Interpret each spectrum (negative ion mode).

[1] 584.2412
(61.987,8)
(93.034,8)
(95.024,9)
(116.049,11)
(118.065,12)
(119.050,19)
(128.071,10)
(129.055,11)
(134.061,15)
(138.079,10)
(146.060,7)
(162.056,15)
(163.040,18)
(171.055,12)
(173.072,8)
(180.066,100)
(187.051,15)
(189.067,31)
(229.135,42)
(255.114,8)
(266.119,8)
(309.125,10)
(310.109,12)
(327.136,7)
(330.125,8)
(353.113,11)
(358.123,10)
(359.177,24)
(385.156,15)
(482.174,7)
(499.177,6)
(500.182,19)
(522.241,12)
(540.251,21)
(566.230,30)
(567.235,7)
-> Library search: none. No formula scored well. Neutral losses: H2O to 566.230, CO2 to 540.251. Collision energy 27.5.

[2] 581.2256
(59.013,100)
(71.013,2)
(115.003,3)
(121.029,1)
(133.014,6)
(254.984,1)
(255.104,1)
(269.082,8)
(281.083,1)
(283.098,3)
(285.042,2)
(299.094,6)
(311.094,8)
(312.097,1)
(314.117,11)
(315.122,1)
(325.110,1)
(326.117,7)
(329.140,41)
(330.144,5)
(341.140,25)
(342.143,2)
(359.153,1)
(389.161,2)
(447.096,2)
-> Ion formula probably C28H37O13-. Collision energy 27.5.

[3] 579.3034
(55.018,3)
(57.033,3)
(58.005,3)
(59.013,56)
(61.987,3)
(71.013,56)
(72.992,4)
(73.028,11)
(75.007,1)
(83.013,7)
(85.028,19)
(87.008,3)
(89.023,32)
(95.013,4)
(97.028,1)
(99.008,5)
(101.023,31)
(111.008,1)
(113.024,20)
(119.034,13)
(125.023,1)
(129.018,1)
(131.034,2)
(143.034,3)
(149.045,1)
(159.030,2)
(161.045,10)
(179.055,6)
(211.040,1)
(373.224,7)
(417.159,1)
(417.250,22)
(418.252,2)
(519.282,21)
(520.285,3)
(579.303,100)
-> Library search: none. Ranked ion formulas (unconfirmed): C28H43N4O9- 0.10. Neutral losses: C2H4O2 to 519.282, C6H10O5 to 417.250. Collision energy 27.5.

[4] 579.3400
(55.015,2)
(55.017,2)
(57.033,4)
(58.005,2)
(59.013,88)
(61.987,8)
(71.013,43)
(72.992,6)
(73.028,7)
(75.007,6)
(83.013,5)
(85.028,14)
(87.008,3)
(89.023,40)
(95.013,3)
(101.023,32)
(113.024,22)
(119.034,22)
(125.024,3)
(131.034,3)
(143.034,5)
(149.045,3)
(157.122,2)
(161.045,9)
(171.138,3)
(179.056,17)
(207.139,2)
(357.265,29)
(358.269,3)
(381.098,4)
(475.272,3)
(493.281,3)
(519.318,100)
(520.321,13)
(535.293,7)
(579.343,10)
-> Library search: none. Ranked ion formulas (unconfirmed): C29H47N4O8- 0.14. Neutral losses: C2H4O2 to 519.318. Collision energy 27.5.

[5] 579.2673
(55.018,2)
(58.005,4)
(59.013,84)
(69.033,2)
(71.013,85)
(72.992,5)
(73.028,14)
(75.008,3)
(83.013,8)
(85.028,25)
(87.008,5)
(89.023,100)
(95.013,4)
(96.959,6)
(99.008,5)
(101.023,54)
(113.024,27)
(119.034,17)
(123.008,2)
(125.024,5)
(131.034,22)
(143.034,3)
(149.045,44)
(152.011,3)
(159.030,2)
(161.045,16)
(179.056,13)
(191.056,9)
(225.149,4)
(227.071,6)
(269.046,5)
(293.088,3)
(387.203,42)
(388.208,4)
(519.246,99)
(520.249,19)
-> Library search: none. Ranked ion formulas (unconfirmed): C27H39N4O10- 0.12. Neutral losses: C2H4O2 to 519.246. Collision energy 27.5.

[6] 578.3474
(59.013,25)
(78.958,23)
(152.995,4)
(168.042,4)
(224.069,10) <C7H15NO5P->
(242.080,2)
(279.233,100) <C18H31O2->
(280.237,9)
(504.311,78) <C25H47NO7P- (C3H6O2 lost)>
(505.314,12)
-> Tentatively the lipid LPC 18:2 (C26H50NO7P, [M+CH3COO]-). Collision energy 27.5.

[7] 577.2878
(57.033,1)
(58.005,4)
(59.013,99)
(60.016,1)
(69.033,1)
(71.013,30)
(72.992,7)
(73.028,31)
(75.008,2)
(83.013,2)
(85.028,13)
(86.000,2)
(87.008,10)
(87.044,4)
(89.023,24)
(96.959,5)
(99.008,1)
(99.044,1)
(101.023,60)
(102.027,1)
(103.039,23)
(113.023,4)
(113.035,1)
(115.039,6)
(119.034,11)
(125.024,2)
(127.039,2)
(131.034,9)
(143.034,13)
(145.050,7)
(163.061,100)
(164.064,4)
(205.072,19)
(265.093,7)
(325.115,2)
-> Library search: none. Ranked ion formulas (unconfirmed): C28H41N4O9- 0.09. Collision energy 27.5.

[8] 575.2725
(57.033,4)
(59.013,30)
(61.987,7)
(71.013,18)
(72.992,9)
(73.028,5)
(75.008,100)
(78.958,2)
(83.013,2)
(85.028,21)
(87.008,6)
(89.023,6)
(95.013,5)
(96.959,3)
(99.008,8)
(101.024,6)
(103.003,2)
(113.024,37) <C3H3N3O2-•>
(117.019,3)
(155.107,3)
(175.025,13) <C6H7O6->
(209.118,2)
(255.030,26)
(256.035,4)
(283.026,10)
(284.033,12)
(285.040,5)
(381.099,27)
(382.103,5)
(399.110,23) <C21H19O8- (C7H20N4O lost)>
(400.112,3)
(489.269,3)
(531.282,96) <C27H39N4O7- (CO2 lost)>
(532.286,13)
(557.129,9)
(558.134,2)
-> Ion formula probably C28H39N4O9-. Collision energy 27.5.

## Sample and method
Organism listed for the study: Causonis japonica
Instrument: Q Exactive
Data set: Reference metabolome of Causonis japonica, several tissues, redundant spectra removed
